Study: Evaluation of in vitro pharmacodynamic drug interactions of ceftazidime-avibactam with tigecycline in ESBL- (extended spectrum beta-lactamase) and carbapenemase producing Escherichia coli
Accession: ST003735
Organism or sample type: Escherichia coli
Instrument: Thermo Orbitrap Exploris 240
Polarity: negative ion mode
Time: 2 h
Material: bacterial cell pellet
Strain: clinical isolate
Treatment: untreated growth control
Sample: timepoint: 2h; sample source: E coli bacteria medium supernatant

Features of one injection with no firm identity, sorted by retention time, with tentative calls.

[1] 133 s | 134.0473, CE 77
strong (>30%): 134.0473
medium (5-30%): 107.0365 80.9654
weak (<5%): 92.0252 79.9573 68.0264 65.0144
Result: The ion is C5H4N5-.

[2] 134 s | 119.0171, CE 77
strong (>30%): 119.0170 [C4H7O2S- (precursor)] 76.9702 [CHO2S-]
medium (5-30%): 101.0069 [C4H5OS-] 94.9813 60.9752 [CHOS-]
Result: Ion formula probably C4H7O2S-. Likely class: Sulfonyls.

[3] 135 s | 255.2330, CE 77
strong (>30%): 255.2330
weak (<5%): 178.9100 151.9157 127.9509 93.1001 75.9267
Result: Ion formula probably C16H31O2-. May be an in-source fragment.

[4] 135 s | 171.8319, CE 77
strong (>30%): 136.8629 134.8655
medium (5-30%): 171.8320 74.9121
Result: Reads as inorganic or metal-containing ion. A better scan would help confirm this.

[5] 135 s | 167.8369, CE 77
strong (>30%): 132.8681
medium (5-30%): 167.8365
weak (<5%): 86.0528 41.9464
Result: Reads as inorganic or metal-containing ion. A better scan would help confirm this.

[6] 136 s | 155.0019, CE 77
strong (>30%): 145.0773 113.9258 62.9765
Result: Ion formula probably C3H7O5S-. A better scan would help confirm this. Much of the strong signal is not assigned to this ion.

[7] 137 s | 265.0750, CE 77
strong (>30%): 59.0139 [C2H3O2-]
medium (5-30%): 96.9604 [HO4S-] 85.0295 [C4H5O2-] 79.9577
Result: Ion formula probably C10H17O6S-. A better scan would help confirm this.

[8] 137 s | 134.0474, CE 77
strong (>30%): 134.0474 [C5H4N5- (precursor)]
medium (5-30%): 107.0365 [C4H3N4-] 80.9652
weak (<5%): 92.0254 [C4H2N3-] 90.9387 79.9575 65.0146 [C3HN2-] 57.0581 41.0145
Result: Likely Adenine, Nc1nc[nH]c2ncnc1-2 (C5H5N5, [M-H]-).
Chance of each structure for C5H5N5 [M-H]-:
- 81% Adenine, Nc1nc[nH]c2ncnc1-2
- 19% something else

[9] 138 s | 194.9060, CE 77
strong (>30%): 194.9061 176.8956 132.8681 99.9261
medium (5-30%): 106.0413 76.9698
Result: Reads as inorganic or metal-containing ion.

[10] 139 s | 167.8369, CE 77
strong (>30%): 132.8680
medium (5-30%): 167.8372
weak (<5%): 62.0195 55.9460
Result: Reads as inorganic or metal-containing ion. A better scan would help confirm this.

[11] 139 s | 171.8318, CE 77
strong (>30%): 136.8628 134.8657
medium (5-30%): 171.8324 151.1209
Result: Reads as inorganic or metal-containing ion. A better scan would help confirm this.

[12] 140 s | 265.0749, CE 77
strong (>30%): 96.9603 [HO4S-] 59.0138 [C2H3O2-]
medium (5-30%): 79.9578
Result: Ion formula probably C10H17O6S-. A better scan would help confirm this.

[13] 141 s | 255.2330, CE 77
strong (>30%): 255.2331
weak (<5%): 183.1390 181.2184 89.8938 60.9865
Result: The ion is C16H31O2-. May be an in-source fragment.

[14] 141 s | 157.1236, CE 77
strong (>30%): 157.1237 [C9H17O2- (precursor)] 59.0139 [C2H3O2-]
medium (5-30%): 68.8989 67.0286
Result: Ion C9H17O2-, likely [M-H]- of C9H18O2; structure open. The spectrum may be mixed.

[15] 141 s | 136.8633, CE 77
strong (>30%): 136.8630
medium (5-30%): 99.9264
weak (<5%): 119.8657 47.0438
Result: Reads as inorganic or metal-containing ion. A better scan would help confirm this. The spectrum may be mixed.

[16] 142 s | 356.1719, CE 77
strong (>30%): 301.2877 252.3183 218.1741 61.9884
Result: Ion formula probably C17H26NO7-. A better scan would help confirm this. Much of the strong signal is not assigned to this ion.

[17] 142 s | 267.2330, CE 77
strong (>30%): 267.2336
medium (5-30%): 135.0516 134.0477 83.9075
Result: Ion formula probably C17H31O2-.

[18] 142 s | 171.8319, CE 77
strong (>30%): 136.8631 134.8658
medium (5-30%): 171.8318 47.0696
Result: Reads as inorganic or metal-containing ion.

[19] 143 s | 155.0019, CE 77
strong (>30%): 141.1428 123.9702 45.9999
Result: Ion formula probably C3H7O5S-. A better scan would help confirm this. Much of the strong signal is not assigned to this ion.

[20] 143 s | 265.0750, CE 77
strong (>30%): 96.9600 [HO4S-] 59.0140 [C2H3O2-]
medium (5-30%): 97.1032 [C7H13-]
Result: Ion C10H17O6S-, likely [M-H]- of C10H18O6S; structure open.

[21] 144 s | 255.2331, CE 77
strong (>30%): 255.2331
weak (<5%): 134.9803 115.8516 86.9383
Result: The ion is C16H31O2-. May be an in-source fragment.

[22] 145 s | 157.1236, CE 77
strong (>30%): 157.1236 [C9H17O2- (precursor)] 59.0139 [C2H3O2-]
medium (5-30%): 94.1271 94.0516 70.9301
Result: Ion C9H17O2-, likely [M-H]- of C9H18O2; structure open. The spectrum may be mixed.
Chance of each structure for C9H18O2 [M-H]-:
- 28% Heptyl acetate, CCCCCCCOC(C)=O
- 72% something else

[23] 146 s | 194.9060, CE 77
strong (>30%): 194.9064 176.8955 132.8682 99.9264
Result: Reads as inorganic or metal-containing ion. A better scan would help confirm this.

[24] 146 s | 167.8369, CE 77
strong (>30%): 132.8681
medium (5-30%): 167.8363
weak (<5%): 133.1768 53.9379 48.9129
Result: Reads as inorganic or metal-containing ion.

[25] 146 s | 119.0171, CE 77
strong (>30%): 119.0170 [C4H7O2S- (precursor)] 76.9701 [CHO2S-]
medium (5-30%): 101.0067 [C4H5OS-] 60.9752 [CHOS-] 59.9673
Result: Ion formula probably C4H7O2S-.

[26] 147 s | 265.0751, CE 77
strong (>30%): 96.9605 [HO4S-] 59.0139 [C2H3O2-]
medium (5-30%): 153.1545
Result: Ion C10H17O6S-, likely [M-H]- of C10H18O6S; structure open.

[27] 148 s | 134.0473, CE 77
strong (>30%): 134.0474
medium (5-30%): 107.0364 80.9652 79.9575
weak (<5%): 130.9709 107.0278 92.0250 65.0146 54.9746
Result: The ion is C5H4N5-. May be an in-source fragment.

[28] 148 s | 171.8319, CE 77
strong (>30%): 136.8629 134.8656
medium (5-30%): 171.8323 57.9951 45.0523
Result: Reads as inorganic or metal-containing ion.

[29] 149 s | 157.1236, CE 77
strong (>30%): 157.1232 [C9H17O2- (precursor)] 59.0139 [C2H3O2-]
medium (5-30%): 72.9663
Result: Ion C9H17O2-, likely [M-H]- of C9H18O2; structure open. A better scan would help confirm this. The spectrum may be mixed.
Chance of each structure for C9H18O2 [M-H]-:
- 26% Heptyl acetate, CCCCCCCOC(C)=O
- 74% something else
